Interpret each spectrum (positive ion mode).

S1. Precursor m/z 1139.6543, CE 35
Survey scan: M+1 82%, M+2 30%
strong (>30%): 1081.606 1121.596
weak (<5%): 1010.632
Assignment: [M+K]+ of C60H92N8O11; a weak lead is Aureobasidin A, CCC(C)C1NC(=O)C2CCCN2C(=O)C(Cc2ccccc2)N(C)C(=O)C(Cc2ccccc2)NC(=O)C(C(C)C)N(C)C(=O)C(C(C)CC)OC(=O)C(C(C)(C)O)N(C)C(=O)C(CC(C)C)NC(=O)C(C(C)C)N(C)C1=O or something close to it. This ion alone may not settle the call. Confidence 0.51. It comes off at 47.6 min.

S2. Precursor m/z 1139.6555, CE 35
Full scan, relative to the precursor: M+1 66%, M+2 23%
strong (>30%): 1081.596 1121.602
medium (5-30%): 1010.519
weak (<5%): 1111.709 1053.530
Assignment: [M+K]+ of C60H92N8O11; probably Aureobasidin A, CCC(C)C1NC(=O)C2CCCN2C(=O)C(Cc2ccccc2)N(C)C(=O)C(Cc2ccccc2)NC(=O)C(C(C)C)N(C)C(=O)C(C(C)CC)OC(=O)C(C(C)(C)O)N(C)C(=O)C(CC(C)C)NC(=O)C(C(C)C)N(C)C1=O or a near isomer. This ion alone may not settle the call. Confidence 0.78. It comes off at 47.6 min.
Fragment ions: 1010.519 C54H77KN5O11+ (loss of C6H15N3) | 1081.596 C58H86KN6O11+ (loss of C2H6N2)

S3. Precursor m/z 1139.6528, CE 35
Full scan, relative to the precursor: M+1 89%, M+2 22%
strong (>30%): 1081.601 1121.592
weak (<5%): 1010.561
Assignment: [M+K]+ of C60H92N8O11; a weak lead is Aureobasidin A, CCC(C)C1NC(=O)C2CCCN2C(=O)C(Cc2ccccc2)N(C)C(=O)C(Cc2ccccc2)NC(=O)C(C(C)C)N(C)C(=O)C(C(C)CC)OC(=O)C(C(C)(C)O)N(C)C(=O)C(CC(C)C)NC(=O)C(C(C)C)N(C)C1=O or something close to it. This ion alone may not settle the call. Confidence 0.68. It comes off at 47.7 min.

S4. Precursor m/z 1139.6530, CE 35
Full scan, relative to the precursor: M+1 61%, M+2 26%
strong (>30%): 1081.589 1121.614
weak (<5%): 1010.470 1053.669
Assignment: [M+K]+ of C60H92N8O11; a weak lead is Aureobasidin A, CCC(C)C1NC(=O)C2CCCN2C(=O)C(Cc2ccccc2)N(C)C(=O)C(Cc2ccccc2)NC(=O)C(C(C)C)N(C)C(=O)C(C(C)CC)OC(=O)C(C(C)(C)O)N(C)C(=O)C(CC(C)C)NC(=O)C(C(C)C)N(C)C1=O or something close to it. This ion alone may not settle the call. Confidence 0.68. It comes off at 47.7 min.

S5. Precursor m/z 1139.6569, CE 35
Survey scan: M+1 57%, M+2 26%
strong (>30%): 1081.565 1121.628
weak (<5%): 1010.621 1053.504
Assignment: [M+K]+ of C60H92N8O11; a weak lead is Aureobasidin A, CCC(C)C1NC(=O)C2CCCN2C(=O)C(Cc2ccccc2)N(C)C(=O)C(Cc2ccccc2)NC(=O)C(C(C)C)N(C)C(=O)C(C(C)CC)OC(=O)C(C(C)(C)O)N(C)C(=O)C(CC(C)C)NC(=O)C(C(C)C)N(C)C1=O or something close to it. This ion alone may not settle the call. Confidence 0.60. It comes off at 47.7 min.
Fragment ions: 1081.565 C56H82KN8O11+ (loss of C4H10)

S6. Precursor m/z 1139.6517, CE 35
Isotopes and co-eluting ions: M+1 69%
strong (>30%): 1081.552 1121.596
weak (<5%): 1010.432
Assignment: Tentative composition C60H92KN8O11+. This ion alone may not settle the call. Much of the strong signal is not assigned to this ion. It comes off at 47.7 min.

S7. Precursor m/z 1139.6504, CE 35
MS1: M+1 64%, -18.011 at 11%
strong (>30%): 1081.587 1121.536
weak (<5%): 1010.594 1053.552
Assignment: [M+K]+ of C60H92N8O11; a weak lead is Aureobasidin A, CCC(C)C1NC(=O)C2CCCN2C(=O)C(Cc2ccccc2)N(C)C(=O)C(Cc2ccccc2)NC(=O)C(C(C)C)N(C)C(=O)C(C(C)CC)OC(=O)C(C(C)(C)O)N(C)C(=O)C(CC(C)C)NC(=O)C(C(C)C)N(C)C1=O or something close to it. This ion alone may not settle the call. Confidence 0.67. It comes off at 47.8 min.

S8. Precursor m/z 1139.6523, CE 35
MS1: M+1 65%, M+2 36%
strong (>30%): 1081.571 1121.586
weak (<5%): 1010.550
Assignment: [M+K]+ of C60H92N8O11; probably Aureobasidin A, CCC(C)C1NC(=O)C2CCCN2C(=O)C(Cc2ccccc2)N(C)C(=O)C(Cc2ccccc2)NC(=O)C(C(C)C)N(C)C(=O)C(C(C)CC)OC(=O)C(C(C)(C)O)N(C)C(=O)C(CC(C)C)NC(=O)C(C(C)C)N(C)C1=O or a near isomer. This ion alone may not settle the call. Confidence 0.80. It comes off at 47.8 min.
Fragment ions: 1081.571 C56H82KN8O11+ (loss of C4H10)

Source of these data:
Source given for the study: Brassica oleracea var. capitata
Instrument: LTQ-FT (Thermo Fisher Scientific)
Sample: cultivar: Kanroku; tissue: leaf; organism: Brassica oleracea var. capitata
Data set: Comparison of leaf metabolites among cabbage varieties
